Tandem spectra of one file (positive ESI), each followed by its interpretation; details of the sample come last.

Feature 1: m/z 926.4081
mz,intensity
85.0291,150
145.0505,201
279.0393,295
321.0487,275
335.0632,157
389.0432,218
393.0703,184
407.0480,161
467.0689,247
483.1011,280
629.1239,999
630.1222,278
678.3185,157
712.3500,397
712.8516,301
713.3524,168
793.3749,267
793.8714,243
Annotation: By mass alone: 85.0291 C4H5O2+. No formula scored well. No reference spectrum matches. Retention 332 s.

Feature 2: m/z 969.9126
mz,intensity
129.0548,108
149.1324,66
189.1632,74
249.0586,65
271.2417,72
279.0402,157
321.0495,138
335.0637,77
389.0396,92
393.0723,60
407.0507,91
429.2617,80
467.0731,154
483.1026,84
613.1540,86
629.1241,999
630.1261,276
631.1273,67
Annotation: By mass alone: 149.1324 C11H17+, 129.0548 C6H9O3+. No formula scored well. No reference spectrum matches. Retention 334 s.

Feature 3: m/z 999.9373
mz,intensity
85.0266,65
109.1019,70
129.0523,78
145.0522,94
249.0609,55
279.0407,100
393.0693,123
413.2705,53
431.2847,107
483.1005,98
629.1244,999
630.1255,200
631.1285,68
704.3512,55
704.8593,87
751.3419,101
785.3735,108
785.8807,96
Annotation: By mass alone: 109.1019 C8H13+. No formula scored well. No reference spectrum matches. Retention 337 s.

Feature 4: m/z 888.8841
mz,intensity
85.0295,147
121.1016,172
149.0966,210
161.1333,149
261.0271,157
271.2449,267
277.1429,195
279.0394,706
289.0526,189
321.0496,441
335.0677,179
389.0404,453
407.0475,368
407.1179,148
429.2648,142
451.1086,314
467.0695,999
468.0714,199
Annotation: By mass alone: 161.1333 C12H17+, 149.0966 C10H13O+, 121.1016 C9H13+. No formula scored well. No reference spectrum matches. Retention 338 s.

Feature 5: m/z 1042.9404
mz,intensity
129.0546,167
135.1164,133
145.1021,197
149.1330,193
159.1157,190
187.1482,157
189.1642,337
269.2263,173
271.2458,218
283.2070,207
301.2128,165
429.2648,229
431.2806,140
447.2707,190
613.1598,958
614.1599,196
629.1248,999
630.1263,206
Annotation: By mass alone: 149.1330 C11H17+, 135.1164 C10H15+, 129.0546 C6H9O3+. No formula scored well. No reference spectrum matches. Retention 340 s.

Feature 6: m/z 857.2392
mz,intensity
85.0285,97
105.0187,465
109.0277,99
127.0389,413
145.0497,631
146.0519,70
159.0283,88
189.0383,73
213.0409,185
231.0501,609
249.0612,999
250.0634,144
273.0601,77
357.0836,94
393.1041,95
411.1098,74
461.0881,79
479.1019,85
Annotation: By mass alone: 145.0497 C6H9O4+, 127.0389 C6H7O3+, 105.0187 C3H5O4+, 85.0285 C4H5O2+. No formula scored well. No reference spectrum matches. Retention 343 s.

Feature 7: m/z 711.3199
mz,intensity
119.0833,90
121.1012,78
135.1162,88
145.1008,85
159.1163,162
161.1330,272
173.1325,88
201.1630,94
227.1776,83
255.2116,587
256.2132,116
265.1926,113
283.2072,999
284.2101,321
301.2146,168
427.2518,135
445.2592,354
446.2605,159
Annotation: Ion formula probably C35H51O15+. Retention 344 s.

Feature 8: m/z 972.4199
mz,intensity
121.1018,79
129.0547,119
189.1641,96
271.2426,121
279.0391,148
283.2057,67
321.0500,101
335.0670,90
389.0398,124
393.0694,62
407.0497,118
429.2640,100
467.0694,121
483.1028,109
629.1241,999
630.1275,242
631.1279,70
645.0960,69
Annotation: By mass alone: 129.0547 C6H9O3+, 121.1018 C9H13+. No formula scored well. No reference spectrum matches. Retention 344 s.

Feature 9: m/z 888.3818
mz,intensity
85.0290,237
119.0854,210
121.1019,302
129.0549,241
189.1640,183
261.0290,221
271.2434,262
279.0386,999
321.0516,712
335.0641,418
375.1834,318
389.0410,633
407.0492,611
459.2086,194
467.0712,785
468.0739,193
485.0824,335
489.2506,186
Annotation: By mass alone: 129.0549 C6H9O3+, 121.1019 C9H13+, 119.0854 C9H11+, 85.0290 C4H5O2+. No formula scored well. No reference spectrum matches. Retention 348 s.

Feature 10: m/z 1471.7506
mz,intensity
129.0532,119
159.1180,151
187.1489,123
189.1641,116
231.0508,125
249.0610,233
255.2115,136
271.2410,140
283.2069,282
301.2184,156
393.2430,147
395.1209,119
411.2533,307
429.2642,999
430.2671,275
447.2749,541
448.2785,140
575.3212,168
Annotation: No formula scored well. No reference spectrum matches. Retention 349 s.

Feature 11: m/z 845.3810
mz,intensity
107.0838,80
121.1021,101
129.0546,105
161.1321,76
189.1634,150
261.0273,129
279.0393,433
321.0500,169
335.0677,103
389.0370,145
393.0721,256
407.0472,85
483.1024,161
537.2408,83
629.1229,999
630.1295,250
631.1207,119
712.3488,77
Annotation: By mass alone: 161.1321 C12H17+, 129.0546 C6H9O3+. No formula scored well. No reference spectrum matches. Retention 355 s.

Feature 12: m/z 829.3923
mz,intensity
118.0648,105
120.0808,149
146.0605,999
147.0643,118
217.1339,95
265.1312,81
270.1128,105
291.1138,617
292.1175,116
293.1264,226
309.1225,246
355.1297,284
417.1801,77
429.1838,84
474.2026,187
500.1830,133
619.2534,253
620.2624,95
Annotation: By mass alone: 120.0808 C8H10N+, 118.0648 C8H8N+. No formula scored well. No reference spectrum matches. Retention 363 s.

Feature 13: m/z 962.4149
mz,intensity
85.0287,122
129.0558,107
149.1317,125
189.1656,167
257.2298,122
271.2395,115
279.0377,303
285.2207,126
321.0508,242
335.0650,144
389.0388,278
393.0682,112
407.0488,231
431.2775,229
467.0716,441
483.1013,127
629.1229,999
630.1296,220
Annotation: By mass alone: 85.0287 C4H5O2+. No formula scored well. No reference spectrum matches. Retention 363 s.

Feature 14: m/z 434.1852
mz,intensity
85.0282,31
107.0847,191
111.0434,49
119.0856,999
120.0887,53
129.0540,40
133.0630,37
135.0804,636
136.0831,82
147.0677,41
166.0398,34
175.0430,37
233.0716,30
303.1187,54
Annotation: By mass alone: 135.0804 C9H11O+, 119.0856 C9H11+. No formula scored well. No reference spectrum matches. Retention 380 s.

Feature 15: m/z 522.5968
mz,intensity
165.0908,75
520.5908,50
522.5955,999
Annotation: Ion formula C36H76N+; adduct and structure open. A better scan would help confirm this. Retention 539 s.

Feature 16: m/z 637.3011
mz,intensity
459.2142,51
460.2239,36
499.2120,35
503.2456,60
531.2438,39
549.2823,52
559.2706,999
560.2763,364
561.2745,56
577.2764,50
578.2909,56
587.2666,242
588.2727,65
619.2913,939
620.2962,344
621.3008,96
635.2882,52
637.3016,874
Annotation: Likely formula C37H40N4O6 ([M+H]+, ion C37H41N4O6+). Class: Tetrapyrroles and derivatives. A better scan would help confirm this. (p = 0.85). Retention 569 s.
Assigned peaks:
  503.2456 = C32H31N4O2+
  559.2706 = C35H35N4O3+ (loss of C2H6O3)
  587.2666 = C36H35N4O4+ (loss of CH6O2)
  619.2913 = C37H39N4O5+ (loss of H2O)
  637.3016 = C37H41N4O6+ (precursor)

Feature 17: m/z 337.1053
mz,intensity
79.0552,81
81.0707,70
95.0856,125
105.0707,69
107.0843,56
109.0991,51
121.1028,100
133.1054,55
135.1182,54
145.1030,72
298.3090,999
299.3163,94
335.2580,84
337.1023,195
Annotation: Ion formula probably C18H18NaO5+. This spectrum alone may not be enough to confirm it. Some main peaks are unassigned, so the spectrum may be mixed. Retention 577 s.

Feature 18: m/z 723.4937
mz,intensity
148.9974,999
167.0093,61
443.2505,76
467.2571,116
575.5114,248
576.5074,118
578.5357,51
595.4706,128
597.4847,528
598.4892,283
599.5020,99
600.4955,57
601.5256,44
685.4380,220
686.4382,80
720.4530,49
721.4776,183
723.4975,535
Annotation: Tentatively CCCCCC=CCC=CCCCCCCCC(=O)OCC(COP(=O)(O)OCC)OC(=O)CCCCCCCCCCCCCCC or a related isomer (C39H73O8P, [M+Na]+). Class: Glycerophospholipids. (p = 0.53). Retention 721 s.
Assigned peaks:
  148.9974 = C2H7NaO4P+
  599.5020 = C37H68NaO4+
  723.4975 = C39H73NaO8P+ (precursor)
Candidates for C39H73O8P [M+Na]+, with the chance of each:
  1-palmitoyl-2-linoleoyl-glycero-3-phosphoethanol, CCCCCC=CCC=CCCCCCCCC(=O)OC(COC(=O)CCCCCCCCCCCCCCC)COP(=O)(O)OCC: 0.30
  CCCCCC=CCC=CCCCCCCCC(=O)OCC(COP(=O)(O)OCC)OC(=O)CCCCCCCCCCCCCCC: 0.20
  CCCCCC=CCC=CCCCCCCCC(=O)OC(COC(=O)C(C)CCCCCCCCCCCCC)COP(=O)(O)OCC: 0.04
  not listed: 0.46

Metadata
Source given for the study: food metagenome
MS platform: maXis
Study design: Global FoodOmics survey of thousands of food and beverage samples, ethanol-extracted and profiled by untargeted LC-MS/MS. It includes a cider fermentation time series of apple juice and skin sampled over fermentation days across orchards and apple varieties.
Run details: method: C18 reverse phase, positive ESI, maXis Impact HD; material: food; extract: ethanol-water
Dataset: GFOP - Food - Plate1-26;28
